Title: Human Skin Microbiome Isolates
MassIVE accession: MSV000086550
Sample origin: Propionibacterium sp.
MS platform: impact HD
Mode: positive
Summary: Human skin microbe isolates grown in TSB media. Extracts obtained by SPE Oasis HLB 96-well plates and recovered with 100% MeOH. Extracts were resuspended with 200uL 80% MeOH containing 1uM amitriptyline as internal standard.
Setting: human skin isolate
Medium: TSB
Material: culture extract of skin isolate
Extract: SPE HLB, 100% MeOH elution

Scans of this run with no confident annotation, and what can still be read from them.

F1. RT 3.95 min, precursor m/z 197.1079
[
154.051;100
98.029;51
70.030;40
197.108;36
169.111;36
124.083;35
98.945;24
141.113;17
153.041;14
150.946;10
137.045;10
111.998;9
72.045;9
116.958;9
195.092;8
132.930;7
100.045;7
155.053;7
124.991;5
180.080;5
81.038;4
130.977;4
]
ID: No annotation.

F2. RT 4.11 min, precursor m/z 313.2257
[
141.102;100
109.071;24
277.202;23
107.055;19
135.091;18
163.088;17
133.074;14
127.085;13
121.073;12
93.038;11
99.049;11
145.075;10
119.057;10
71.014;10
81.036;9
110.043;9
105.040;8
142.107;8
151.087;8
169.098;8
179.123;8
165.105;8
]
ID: Fragments with one fitting formula: 151.087 C8H11N2O+, 141.102 C7H13N2O+.

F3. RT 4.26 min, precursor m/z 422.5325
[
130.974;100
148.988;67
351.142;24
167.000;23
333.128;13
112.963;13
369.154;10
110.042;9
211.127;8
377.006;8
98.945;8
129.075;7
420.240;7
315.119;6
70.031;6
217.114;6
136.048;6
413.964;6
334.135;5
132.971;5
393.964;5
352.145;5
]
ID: Likely inorganic or metal-containing ion. This scan alone may not settle the call.

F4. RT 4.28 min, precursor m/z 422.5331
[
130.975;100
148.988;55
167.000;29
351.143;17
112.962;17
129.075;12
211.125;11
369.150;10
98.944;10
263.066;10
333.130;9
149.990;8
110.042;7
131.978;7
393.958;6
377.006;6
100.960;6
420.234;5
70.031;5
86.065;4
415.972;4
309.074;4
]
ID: Likely inorganic or metal-containing ion.

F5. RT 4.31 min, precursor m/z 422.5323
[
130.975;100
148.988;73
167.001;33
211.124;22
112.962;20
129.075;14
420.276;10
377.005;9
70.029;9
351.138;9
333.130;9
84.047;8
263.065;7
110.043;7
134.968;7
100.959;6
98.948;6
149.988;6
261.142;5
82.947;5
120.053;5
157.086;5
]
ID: Likely inorganic or metal-containing ion.

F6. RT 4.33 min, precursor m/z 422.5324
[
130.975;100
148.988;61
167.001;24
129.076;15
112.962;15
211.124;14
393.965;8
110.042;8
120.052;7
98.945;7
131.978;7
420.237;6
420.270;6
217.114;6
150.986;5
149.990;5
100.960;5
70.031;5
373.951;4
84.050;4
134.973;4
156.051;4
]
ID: Likely inorganic or metal-containing ion.

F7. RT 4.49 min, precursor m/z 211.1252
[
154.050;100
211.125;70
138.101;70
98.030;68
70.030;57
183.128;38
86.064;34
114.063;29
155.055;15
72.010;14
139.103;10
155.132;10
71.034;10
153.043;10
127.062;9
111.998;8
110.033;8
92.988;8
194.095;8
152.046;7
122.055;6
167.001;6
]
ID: No annotation.

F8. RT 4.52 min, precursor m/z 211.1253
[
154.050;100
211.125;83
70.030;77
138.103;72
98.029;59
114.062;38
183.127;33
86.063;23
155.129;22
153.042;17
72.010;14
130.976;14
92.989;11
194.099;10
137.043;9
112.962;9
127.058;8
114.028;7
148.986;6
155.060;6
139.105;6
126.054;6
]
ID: Unknown.

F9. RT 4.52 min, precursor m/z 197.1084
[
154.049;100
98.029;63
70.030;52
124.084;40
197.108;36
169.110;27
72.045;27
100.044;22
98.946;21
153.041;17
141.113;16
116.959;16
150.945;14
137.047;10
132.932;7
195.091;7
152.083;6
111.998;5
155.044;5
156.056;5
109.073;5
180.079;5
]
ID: No confident match or formula.

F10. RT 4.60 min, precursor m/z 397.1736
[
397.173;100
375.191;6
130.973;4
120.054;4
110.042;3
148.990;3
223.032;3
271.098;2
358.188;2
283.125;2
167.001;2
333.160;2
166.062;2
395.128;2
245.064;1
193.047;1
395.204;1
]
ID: Ion formula probably C20H26N2NaO5+. This scan alone may not settle the call.

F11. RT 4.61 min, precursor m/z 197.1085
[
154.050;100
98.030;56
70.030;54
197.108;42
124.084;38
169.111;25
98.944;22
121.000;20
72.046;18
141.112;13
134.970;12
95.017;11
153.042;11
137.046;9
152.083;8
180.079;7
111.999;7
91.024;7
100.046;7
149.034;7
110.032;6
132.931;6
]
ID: Unknown.

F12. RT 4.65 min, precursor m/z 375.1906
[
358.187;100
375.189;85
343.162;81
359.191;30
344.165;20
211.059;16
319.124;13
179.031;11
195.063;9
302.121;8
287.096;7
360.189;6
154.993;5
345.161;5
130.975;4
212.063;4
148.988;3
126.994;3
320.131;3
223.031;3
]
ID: Ion formula probably C20H27N2O5+. Another ion of the same compound would help confirm this.

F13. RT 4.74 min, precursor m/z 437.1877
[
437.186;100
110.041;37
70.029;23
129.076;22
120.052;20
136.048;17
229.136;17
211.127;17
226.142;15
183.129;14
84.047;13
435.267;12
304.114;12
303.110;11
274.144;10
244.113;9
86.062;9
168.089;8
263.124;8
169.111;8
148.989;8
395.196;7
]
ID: Fragments with one fitting formula: 70.029 C3H4NO+.

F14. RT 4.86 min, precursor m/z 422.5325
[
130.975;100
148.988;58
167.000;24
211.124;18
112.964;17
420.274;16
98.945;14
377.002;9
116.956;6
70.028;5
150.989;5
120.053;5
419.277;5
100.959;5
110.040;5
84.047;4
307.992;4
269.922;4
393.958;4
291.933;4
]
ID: Likely inorganic or metal-containing ion.

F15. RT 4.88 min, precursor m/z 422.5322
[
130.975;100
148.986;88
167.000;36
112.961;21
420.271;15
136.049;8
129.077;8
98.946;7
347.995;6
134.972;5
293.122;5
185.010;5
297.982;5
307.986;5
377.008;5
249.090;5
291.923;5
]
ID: Likely inorganic or metal-containing ion.

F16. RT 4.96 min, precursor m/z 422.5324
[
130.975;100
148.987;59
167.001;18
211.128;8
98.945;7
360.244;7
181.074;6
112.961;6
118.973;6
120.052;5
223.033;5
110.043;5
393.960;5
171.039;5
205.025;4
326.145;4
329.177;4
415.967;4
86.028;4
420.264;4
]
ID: Likely inorganic or metal-containing ion.

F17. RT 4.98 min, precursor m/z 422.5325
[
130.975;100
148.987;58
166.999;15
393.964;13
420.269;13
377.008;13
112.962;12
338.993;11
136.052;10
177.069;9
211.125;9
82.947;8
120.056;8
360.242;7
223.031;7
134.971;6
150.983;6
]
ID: Likely inorganic or metal-containing ion.

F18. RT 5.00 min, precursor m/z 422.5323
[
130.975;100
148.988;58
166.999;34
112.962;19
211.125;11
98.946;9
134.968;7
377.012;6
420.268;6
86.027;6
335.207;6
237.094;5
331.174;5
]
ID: Likely inorganic or metal-containing ion.

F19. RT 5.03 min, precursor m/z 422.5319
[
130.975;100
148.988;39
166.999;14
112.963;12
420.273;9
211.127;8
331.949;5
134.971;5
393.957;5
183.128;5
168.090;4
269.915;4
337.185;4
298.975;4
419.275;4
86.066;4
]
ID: Likely inorganic or metal-containing ion.

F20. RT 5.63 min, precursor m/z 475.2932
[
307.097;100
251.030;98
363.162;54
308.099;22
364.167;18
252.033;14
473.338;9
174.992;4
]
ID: Ion formula probably C26H35N8O+. Another ion of the same compound would help confirm this. Much of the strong signal is not assigned to this ion.

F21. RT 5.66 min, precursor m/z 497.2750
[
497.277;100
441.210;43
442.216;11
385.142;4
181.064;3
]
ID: Ion formula probably C26H34N8NaO+. This scan alone may not settle the call.

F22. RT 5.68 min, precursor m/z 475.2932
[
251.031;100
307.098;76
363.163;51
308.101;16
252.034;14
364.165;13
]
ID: Ion formula probably C26H35N8O+. Another ion of the same compound would help confirm this. Much of the strong signal is not assigned to this ion.
